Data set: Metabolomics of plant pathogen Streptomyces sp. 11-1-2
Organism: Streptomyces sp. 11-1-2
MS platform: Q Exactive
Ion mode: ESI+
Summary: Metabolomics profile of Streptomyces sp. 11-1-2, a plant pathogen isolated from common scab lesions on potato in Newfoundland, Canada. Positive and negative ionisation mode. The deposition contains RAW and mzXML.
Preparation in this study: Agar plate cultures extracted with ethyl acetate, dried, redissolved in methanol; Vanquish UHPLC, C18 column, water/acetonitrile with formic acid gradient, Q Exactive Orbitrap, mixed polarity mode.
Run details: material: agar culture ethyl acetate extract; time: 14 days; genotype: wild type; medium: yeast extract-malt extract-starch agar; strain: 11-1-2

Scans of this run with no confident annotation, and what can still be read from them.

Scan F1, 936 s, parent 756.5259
671.452=0.404[C40H63O8+ (CH11NO3 lost)] 185.117=0.455[C10H17O3+] 167.107=0.422[C10H15O2+] 153.091=0.612[C9H13O2+]
149.096=0.586[C10H13O+] 139.112=0.290[C9H15O+] 125.096=1.000[C8H13O+] 123.081=0.456[C8H11O+]
121.101=0.276[C9H13+] 107.086=0.979[C8H11+]
-> Likely formula C41H70O11 ([M+NH4]+, ion C41H74NO11+). Estimated probability 0.98.
Structure candidates for C41H70O11 [M+NH4]+, most likely first: 0.08 COC1CC(CC2CCC(C)C(C(C)C(=O)O)O2)OC2(OC(C)(C3CCC(C)(C4OC(C5OC(CO)(OC)C(C)CC5C)CC4C)O3)CC2C)C1C; 0.04 COCC1(O)OC(C2CC(C)C(C3(C)CCC(C4(C)CC(C)C5(OC(CC6CCC(C)C(C(C)C(=O)O)O6)CC(OC)C5C)O4)O3)O2)C(C)CC1C; 0.04 COC(=O)C(C)C1OC(CC2CC(OC)C(C)C3(O2)OC(C)(C2CCC(C)(C4OC(C5OC(O)(CO)C(C)CC5C)CC4C)O2)CC3C)CCC1C (in silico); 0.04 COC1CC(CC(O)CCC(C)C=C(C)C(=O)O)OC2(OC(C)(C3CCC(C)(C4OC(C5OC(OC)(OC)C(C)CC5C)CC4C)O3)CC2C)C1C; 0.80 none of these

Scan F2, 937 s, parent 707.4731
265.180=0.483[C16H25O3+] 167.107=0.811[C10H15O2+] 153.091=0.485[C9H13O2+] 149.096=0.873[C10H13O+]
135.080=0.264[C9H11O+] 125.096=1.000[C8H13O+] 123.081=0.447[C8H11O+] 121.101=0.262[C9H13+]
107.086=0.957[C8H11+] 95.086=0.258[C7H11+]
-> The ion is C40H67O10+. Estimated probability 0.93.
Structure candidates, most likely first: 0.30 Nigericin, COC1CC(CC2CCC(C)C(C(C)C(=O)O)O2)OC2(OC(C)(C3CCC(C)(C4OC(C5OC(O)(CO)C(C)CC5C)CC4C)O3)CC2C)C1C as [M+H-H2O]+; 0.14 COC1CC(CC2CCC(C)C(C(C)C(=O)O)O2)OC2(OC(C)(C3CCC(C)(C4OC(C5OC(C=O)C(C)CC5C)CC4C)O3)CC2C)C1C as [M+H]+; 0.05 Abierixin, COC1CC(CC(O)CCC(C)C=C(C)C(=O)O)OC2(OC(C)(C3CCC(C)(C4OC(C5OC(O)(CO)C(C)CC5C)CC4C)O3)CC2C)C1C as [M+H-H2O]+; 0.51 none of these

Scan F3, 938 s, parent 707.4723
168.110=0.379 167.107=0.685[C10H15O2+] 153.091=0.382[C9H13O2+] 150.099=0.418
149.096=0.850[C10H13O+] 126.099=0.377 125.096=0.822[C8H13O+] 123.081=0.409[C8H11O+]
107.086=1.000[C8H11+] 95.086=0.426[C7H11+]
-> Likely formula C40H66O10 ([M+H]+, ion C40H67O10+). Estimated probability 0.77.
Structure candidates, most likely first: 0.18 Nigericin, COC1CC(CC2CCC(C)C(C(C)C(=O)O)O2)OC2(OC(C)(C3CCC(C)(C4OC(C5OC(O)(CO)C(C)CC5C)CC4C)O3)CC2C)C1C as [M+H-H2O]+; 0.06 COC1CC(CC2CCC(C)C(C(C)C(=O)O)O2)OC2(OC(C)(C3CCC(C)(C4OC(C5OC(C=O)C(C)CC5C)CC4C)O3)CC2C)C1C as [M+H]+; 0.76 none of these

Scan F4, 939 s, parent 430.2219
413.215=1.000 221.028=0.393 220.025=0.374[C10H6NO5+] 208.025=0.534[C9H6NO5+]
192.029=0.486[C9H6NO4+] 137.133=0.418[C10H17+] 109.101=0.649[C8H13+] 107.086=0.389[C8H11+]
95.086=0.717[C7H11+] 81.071=0.777[C6H9+]
-> Likely formula C24H31NO6 ([M+H]+, ion C24H32NO6+). This scan alone may not settle the call. Estimated probability 0.84.

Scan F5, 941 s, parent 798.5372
671.452=0.177[C40H63O8+] 247.169=0.161[C16H23O2+] 185.117=0.763[C10H17O3+] 167.107=0.214[C10H15O2+]
153.091=0.450[C9H13O2+] 149.096=0.566[C10H13O+] 135.081=0.198[C9H11O+] 125.096=1.000[C8H13O+]
123.081=0.264[C8H11O+] 107.086=0.954[C8H11+]
-> Tentatively COC(=O)C(C)C1OC(CC2CC(OC)C(C)C3(O2)OC(C)(C2CCC(C)(C4OC(C5OC(O)(COC(C)=O)C(C)CC5C)CC4C)O2)CC3C)CCC1C or a related isomer (C43H72O12, [M+NH4]+). Estimated probability 0.52.
Structure candidates for C43H72O12 [M+NH4]+, most likely first: 0.14 COC(=O)C(C)C1OC(CC2CC(OC)C(C)C3(O2)OC(C)(C2CCC(C)(C4OC(C5OC(O)(COC(C)=O)C(C)CC5C)CC4C)O2)CC3C)CCC1C; 0.03 COC1CC(CC2CCC(C)C(C(C)C(=O)O)O2)OC2(OC(C)(C3CCC(C)(C4OC(C5OC(COC(C)=O)(OC)C(C)CC5C)CC4C)O3)CC2C)C1C (in silico); 0.83 none of these

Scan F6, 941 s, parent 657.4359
153.091=0.482[C9H13O2+] 150.100=0.603 149.096=1.000[C10H13O+] 126.100=0.371
125.096=0.840[C8H13O+] 123.081=0.579[C8H11O+] 109.102=0.397[C8H13+] 108.089=0.351
107.086=0.933[C8H11+] 95.086=0.312[C7H11+]
-> Tentatively C=CC=CCCC1OC2CCC3(C)OC4C(O)CC5(C)OC(CCC=C(C)C(C)=CC=O)C(C)CC5OC4CC3OC2CCC1(C)O or a related isomer (C39H60O8, [M+H]+). Estimated probability 0.51.
Structure candidates for C39H60O8 [M+H]+, most likely first: 0.15 C=CC=CCCC1OC2CCC3(C)OC4C(O)CC5(C)OC(CCC=C(C)C(C)=CC=O)C(C)CC5OC4CC3OC2CCC1(C)O; 0.10 C=CC=CCCC1CC(C)(O)CC2OC3CC4OC5CC(C)C(CCC=C(C)C(C)=CC=O)OC5(C)CC(O)C4OC3(C)CCC2O1; 0.75 none of these

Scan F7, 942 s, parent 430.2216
413.215=1.000 221.027=0.370 220.024=0.548[C10H6NO5+] 193.033=0.373
192.029=0.422[C9H6NO4+] 137.133=0.347[C10H17+] 109.101=0.520[C8H13+] 107.086=0.282[C8H11+]
95.086=0.798[C7H11+] 81.071=0.597[C6H9+]
-> Likely formula C24H31NO6 ([M+H]+, ion C24H32NO6+). This scan alone may not settle the call. Estimated probability 0.79.

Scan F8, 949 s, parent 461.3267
461.331=0.160[precursor] 265.180=0.228[C16H25O3+] 247.170=0.144[C16H23O2+] 167.107=0.491[C10H15O2+]
149.096=0.527[C10H13O+] 125.096=1.000[C8H13O+] 123.081=0.204[C8H11O+] 121.101=0.279[C9H13+]
107.086=0.602[C8H11+] 95.086=0.214[C7H11+]
-> Best ion formula, uncertain: C28H45O5+. Estimated probability 0.82.
